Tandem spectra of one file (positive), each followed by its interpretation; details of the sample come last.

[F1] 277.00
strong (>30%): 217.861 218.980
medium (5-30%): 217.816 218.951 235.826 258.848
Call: Reads as inorganic or metal-containing ion. This scan alone may not settle the call. Estimated probability 0.78. Retention 256 s.

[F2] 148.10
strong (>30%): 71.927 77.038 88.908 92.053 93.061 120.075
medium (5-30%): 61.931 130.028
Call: Reads as inorganic or metal-containing ion. This scan alone may not settle the call. Estimated probability 0.77. Retention 255 s.

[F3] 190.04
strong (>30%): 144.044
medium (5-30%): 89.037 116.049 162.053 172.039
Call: Reads as inorganic or metal-containing ion. This scan alone may not settle the call. Estimated probability 0.78. Retention 257 s.

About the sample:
Source: Mus musculus
MS platform: ABI Sciex 5600 TripleTOF
Sample metadata: genotype: wild type; treatment: PCB126; material: serum; chromatography: Reversed phase; ACQUITY UPLC BEH C18 (100 x 2.1mm,1.7um)
Data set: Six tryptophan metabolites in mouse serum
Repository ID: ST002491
